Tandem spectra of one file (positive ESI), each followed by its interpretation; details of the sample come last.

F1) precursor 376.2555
209.1279 64 C11H17N2O2+ (loss of C10H17NO)
274.1886 13 C16H24N3O+ (loss of C5H10O2)
275.1819 23
292.2016 153 C16H26N3O2+ (loss of C5H8O)
293.1854 94 C16H25N2O3+ (loss of C5H9N)
294.1864 16
302.1865 127 C17H24N3O2+ (loss of C4H10O)
303.1964 25 C19H27O3+ (loss of C2H7N3)
358.2500 34 C21H32N3O2+ (loss of H2O)
376.2587 999 precursor
ID: Ion formula probably C21H34N3O3+. RT 12.8 min.
Candidates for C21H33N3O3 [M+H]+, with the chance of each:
CC(C)(C)C(=O)Nc1cc(NC(=O)C(C)(C)C)cc(NC(=O)C(C)(C)C)c1 0.43
CC(C)CC(=O)Nc1cc(NC(=O)C(C)(C)C)cc(NC(=O)C(C)(C)C)c1 0.04
none of these 0.53

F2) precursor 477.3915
81.0688 155 C6H9+
93.0687 139 C7H9+
95.0857 295 C7H11+
107.0848 305 C8H11+
109.1028 190 C8H13+
133.1012 136 C10H13+
147.1163 240 C11H15+
153.1265 179 C10H17O+
203.1785 999 C15H23+
204.1804 210
ID: Ion formula probably C30H53O4+. This scan alone may not settle the call. RT 12.8 min.

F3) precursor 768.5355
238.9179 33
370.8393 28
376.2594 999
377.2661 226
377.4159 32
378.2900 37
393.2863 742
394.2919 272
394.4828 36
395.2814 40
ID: Ion formula probably C42H70N7O6+. Another ion of the same compound would help confirm this. RT 12.9 min.

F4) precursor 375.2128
67.0536 234 C5H7+
83.0492 549 C5H7O+
95.0494 999 C6H7O+
95.0832 140
133.1002 169 C10H13+
173.1289 121
175.1486 134 C13H19+
191.1457 211
201.1284 520 C14H17O+ (loss of C8H14O4)
315.1938 309 C20H27O3+ (loss of C2H4O2)
ID: Tentatively Forskolin, C=CC1(C)CC(=O)C2(O)C(C)(O1)C(OC(C)=O)C(O)C1C(C)(C)CCC(O)C12C or a related isomer (C22H34O7, [M+H-2H2O]+). Likely class: Prenol lipids. RT 13.2 min.
Candidates, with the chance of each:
Forskolin, C=CC1(C)CC(=O)C2(O)C(C)(O1)C(OC(C)=O)C(O)C1C(C)(C)CCC(O)C12C as [M+H-2H2O]+ 0.36
C=CC1(C)CC(=O)C2(O)C(C)(O1)C(OC(C)=O)C=C1C(C)(C)CCC(O)C12C as [M+H-H2O]+ 0.14
Isoforskolin, C=CC1(C)CC(=O)C2(O)C(C)(O1)C(O)C(OC(C)=O)C1C(C)(C)CCC(O)C12C as [M+H-2H2O]+ 0.11
none of these 0.39

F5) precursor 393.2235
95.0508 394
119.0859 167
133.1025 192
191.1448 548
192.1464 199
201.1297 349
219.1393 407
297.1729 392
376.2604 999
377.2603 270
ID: Ion formula probably C22H33O6+. Another ion of the same compound would help confirm this. Much of the strong signal is not assigned to this ion. RT 13.2 min.

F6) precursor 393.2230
95.0508 400 C6H7O+
133.1014 299 C10H13+
175.1470 265 C13H19+
191.1418 774 C13H19O+
201.1247 586
219.1391 442 C14H19O2+ (loss of C8H14O4)
233.1548 203 C15H21O2+ (loss of C7H12O4)
297.1726 480 C16H25O5+ (loss of C6H8O)
376.2561 999
377.2587 238
ID: Ion C22H33O6+, likely [M+H]+ of C22H32O6; structure open. RT 13.3 min.
Candidates, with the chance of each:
Forskolin, C=CC1(C)CC(=O)C2(O)C(C)(O1)C(OC(C)=O)C(O)C1C(C)(C)CCC(O)C12C as [M+H-H2O]+ 0.13
C=CC1(C)CC(=O)C2(O)C(C)(O1)C(OC(C)=O)C=C1C(C)(C)CCC(O)C12C as [M+H]+ 0.07
C=CC1(C)CC(=O)C23C(C)(O1)C(OC(C)=O)C2(O)C1C(C)(C)CCC(O)C13C as [M+H]+ 0.06
none of these 0.74

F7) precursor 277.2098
67.0541 166 C5H7+
79.0546 615 C6H7+ (loss of C10H23NaO2)
81.0691 207
91.0525 160
93.0710 999 C7H9+ (loss of C9H21NaO2)
95.0859 254 C7H11+ (loss of C9H19NaO2)
105.0720 218
107.0860 591 C8H11+ (loss of C8H19NaO2)
121.1051 323
135.1179 304 C10H15+ (loss of C6H15NaO2)
ID: Ion formula probably C16H30NaO2+. This scan alone may not settle the call. RT 14.8 min.

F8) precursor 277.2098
67.0548 160 C5H7+
79.0545 713 C6H7+ (loss of C10H23NaO2)
81.0671 297
91.0545 200 C7H7+ (loss of C9H23NaO2)
93.0695 999 C7H9+ (loss of C9H21NaO2)
95.0853 264 C7H11+ (loss of C9H19NaO2)
107.0863 442 C8H11+ (loss of C8H19NaO2)
121.1007 342 C9H13+ (loss of C7H17NaO2)
133.1003 159
135.1150 301
ID: Ion formula probably C16H30NaO2+. This scan alone may not settle the call. RT 14.8 min.

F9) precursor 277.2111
69.0688 180 C5H9+
79.0536 495
81.0710 262 C6H9+ (loss of C10H21NaO2)
91.0542 211 C7H7+ (loss of C9H23NaO2)
93.0716 999 C7H9+ (loss of C9H21NaO2)
95.0861 224 C7H11+ (loss of C9H19NaO2)
107.0861 326 C8H11+ (loss of C8H19NaO2)
121.1028 195 C9H13+ (loss of C7H17NaO2)
133.1001 181
135.1156 172
ID: Ion formula probably C16H30NaO2+. This scan alone may not settle the call. RT 14.8 min.

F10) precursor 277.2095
67.0540 173 C5H7+
79.0538 527 C6H7+ (loss of C10H23NaO2)
81.0699 154 C6H9+ (loss of C10H21NaO2)
91.0550 197 C7H7+ (loss of C9H23NaO2)
93.0695 999 C7H9+ (loss of C9H21NaO2)
95.0851 254 C7H11+ (loss of C9H19NaO2)
105.0702 143 C8H9+ (loss of C8H21NaO2)
107.0852 300 C8H11+ (loss of C8H19NaO2)
121.1012 217 C9H13+ (loss of C7H17NaO2)
135.1170 241 C10H15+ (loss of C6H15NaO2)
ID: Ion formula probably C16H30NaO2+. RT 14.9 min.

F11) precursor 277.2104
67.0545 263 C5H7+
79.0531 683
81.0721 266
91.0558 161 C7H7+ (loss of C9H23NaO2)
93.0709 999 C7H9+ (loss of C9H21NaO2)
95.0858 225 C7H11+ (loss of C9H19NaO2)
107.0843 536
121.0996 415
133.1011 151 C10H13+ (loss of C6H17NaO2)
135.1164 301 C10H15+ (loss of C6H15NaO2)
ID: Ion formula probably C16H30NaO2+. This scan alone may not settle the call. RT 15.0 min.

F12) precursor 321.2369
81.0701 999 C6H9+
93.0699 580 C7H9+
95.0860 770 C7H11+
105.0696 521 C8H9+
107.0854 727 C8H11+
109.1013 677 C8H13+
121.1009 527 C9H13+
135.1163 673 C10H15+ (loss of C8H19NaO3)
161.1318 622
201.1638 635 C15H21+ (loss of C3H13NaO3)
ID: Ion formula probably C18H34NaO3+. This spectrum alone may not be enough to confirm it. RT 16.7 min.

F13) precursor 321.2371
81.0697 999 C6H9+
93.0698 643 C7H9+
95.0856 815 C7H11+
105.0698 475 C8H9+
107.0857 674 C8H11+
109.1013 636 C8H13+
119.0854 503 C9H11+
121.1011 559 C9H13+
135.1167 490 C10H15+ (loss of C8H19NaO3)
201.1632 598
ID: Ion formula probably C18H34NaO3+. This spectrum alone may not be enough to confirm it. RT 16.7 min.

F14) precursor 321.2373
81.0698 999 C6H9+
93.0696 646 C7H9+
95.0854 857 C7H11+
105.0699 446 C8H9+
107.0859 730 C8H11+
109.1009 589 C8H13+
121.1010 590 C9H13+
135.1160 503
161.1324 469 C12H17+ (loss of C6H17NaO3)
201.1637 633 C15H21+ (loss of C3H13NaO3)
ID: Ion formula probably C18H34NaO3+. This spectrum alone may not be enough to confirm it. RT 16.8 min.

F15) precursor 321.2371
81.0699 790 C6H9+
93.0704 999 C7H9+
95.0860 973 C7H11+
105.0692 688
107.0860 657 C8H11+
109.1022 932 C8H13+
119.0857 486 C9H11+
121.1006 836 C9H13+
123.1180 658 C9H15+ (loss of C9H19NaO3)
135.1163 674 C10H15+ (loss of C8H19NaO3)
ID: Ion formula probably C18H34NaO3+. This spectrum alone may not be enough to confirm it. RT 17.2 min.

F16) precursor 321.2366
81.0699 999 C6H9+
93.0695 785 C7H9+
95.0856 997 C7H11+
107.0856 825 C8H11+
109.1010 779 C8H13+
119.0849 437 C9H11+
121.1014 560 C9H13+
133.1007 471 C10H13+ (loss of C8H21NaO3)
135.1166 536 C10H15+ (loss of C8H19NaO3)
149.1297 448
ID: Ion formula probably C18H34NaO3+. This spectrum alone may not be enough to confirm it. RT 17.2 min.

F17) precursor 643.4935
109.1011 90 C8H13+
121.1045 87
247.1683 90 C16H23O2+
285.2206 136 C20H29O+
287.2352 111 C20H31O+
303.2323 999 C20H31O2+
304.2399 207
305.2471 130 C20H33O2+
321.2349 143
643.4957 186 precursor
ID: Ion formula probably C40H67O6+. RT 18.5 min.

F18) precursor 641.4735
109.1017 94 C8H13+
135.1170 77 C10H15+
201.1614 74 C15H21+
285.2212 262 C20H29O+
286.2220 120
303.2311 999 C20H31O2+
304.2367 223
321.2510 251
623.4680 181 C40H63O5+ (loss of H2O)
624.4722 104
ID: Ion formula probably C40H65O6+. RT 21.0 min.

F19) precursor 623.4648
109.1006 330 C8H13+
123.1170 159 C9H15+
149.1340 134 C11H17+
161.1322 167 C12H17+
201.1631 263 C15H21+
267.2136 170 C20H27+
285.2278 332
303.2332 999 C20H31O2+
304.2370 171
623.4607 372 precursor
ID: Ion formula probably C40H63O5+. Another ion of the same compound would help confirm this. RT 21.0 min.

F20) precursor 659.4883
149.1325 93 C11H17+
201.1664 107
267.2031 105
285.2240 245 C20H29O+
303.2326 999 C20H31O2+
304.2423 201
321.2430 341 C20H33O3+
322.2511 114
623.4645 527 C40H63O5+ (loss of 2 H2O)
624.4712 305
ID: Ion formula probably C40H67O7+. Another ion of the same compound would help confirm this. RT 21.0 min.

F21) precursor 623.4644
95.0845 273 C7H11+
109.1021 260 C8H13+
135.1167 159 C10H15+
161.1319 174 C12H17+
163.1468 159 C12H19+
201.1661 246
285.2237 411 C20H29O+
303.2328 999 C20H31O2+
321.2412 193 C20H33O3+
623.4623 329 precursor
ID: Ion formula probably C40H63O5+. Another ion of the same compound would help confirm this. RT 21.0 min.

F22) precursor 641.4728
135.1163 68 C10H15+
161.1297 73
201.1644 68 C15H21+
267.2093 84 C20H27+
285.2200 251 C20H29O+
303.2329 999 C20H31O2+
304.2361 187
321.2435 190 C20H33O3+
623.4690 151 C40H63O5+ (loss of H2O)
624.4656 69
ID: Ion formula probably C40H65O6+. This scan alone may not settle the call. RT 21.1 min.

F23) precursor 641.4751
109.1030 79
149.1315 84 C11H17+
201.1645 120 C15H21+
267.2132 73 C20H27+
285.2207 222 C20H29O+
303.2310 999 C20H31O2+
304.2351 198
321.2433 207 C20H33O3+
623.4685 182 C40H63O5+ (loss of H2O)
624.4680 74
ID: Ion formula C40H65O6+; adduct and structure open. This scan alone may not settle the call. RT 21.1 min.

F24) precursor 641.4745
109.0999 67 C8H13+
201.1666 102
257.2298 68
267.2085 91 C20H27+
285.2231 253 C20H29O+
303.2324 999 C20H31O2+
304.2340 253
321.2446 177 C20H33O3+
322.2452 69
623.4647 160 C40H63O5+ (loss of H2O)
ID: Ion formula C40H65O6+; adduct and structure open. This scan alone may not settle the call. RT 21.1 min.

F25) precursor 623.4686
81.0706 112 C6H9+
95.0834 154
161.1330 134 C12H17+
179.1461 112
201.1667 196
267.2085 161 C20H27+
285.2215 505 C20H29O+
303.2293 999 C20H31O2+
304.2434 164
623.4638 468 precursor
ID: Ion formula probably C40H63O5+. RT 21.5 min.

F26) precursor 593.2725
227.2441 32
239.1612 38
246.2732 35
465.7272 32
533.2477 109 C30H38NaO7+ (loss of C2H4O2)
534.2924 31
593.2741 999 precursor
ID: Ion formula probably C32H42NaO9+. This scan alone may not settle the call. RT 21.6 min.

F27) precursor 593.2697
251.0662 22 C14H12NaO3+
345.2598 31
533.2536 118
534.2695 40
566.3967 22
593.2775 999 precursor
ID: Ion formula probably C32H42NaO9+. This scan alone may not settle the call. RT 21.6 min.

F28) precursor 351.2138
95.0863 177 C7H11+
107.0862 655 C8H11+
119.0839 208 C9H11+
123.0807 164 C8H11O+
123.1157 999 C9H15+
124.1211 165
133.1041 147
151.1115 257 C10H15O+
159.1190 164
169.1224 186 C10H17O2+ (loss of C10H14O3)
ID: Ion formula probably C20H31O5+. RT 22.4 min.

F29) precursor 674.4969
285.2151 140
301.2136 335 C20H29O2+
303.2296 424 C20H31O2+
304.2395 97
319.2242 455 C20H31O3+
321.2393 300 C20H33O3+
621.4418 98
639.4583 999 C40H63O6+ (loss of H2O + NH3)
640.4637 514 C39H62NO6+ (loss of CH6O)
641.4980 126
ID: Ion formula probably C40H68NO7+. RT 22.5 min.

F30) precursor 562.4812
109.0989 101
123.1173 80 C9H15+
141.0903 137 C8H13O2+
149.1311 79 C11H17+
195.1294 74
205.1956 242 C15H25+
287.2420 136
305.2494 999 C20H33O2+
306.2532 244
361.0853 131
ID: Ion formula probably C35H64NO4+. RT 23.0 min.

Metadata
Source: Eremophila fraseri
Mass spectrometer: micrOTOF-Q II
Material: leaf extract
Setting: eremean
Phylogenetic clade: h11
Dataset: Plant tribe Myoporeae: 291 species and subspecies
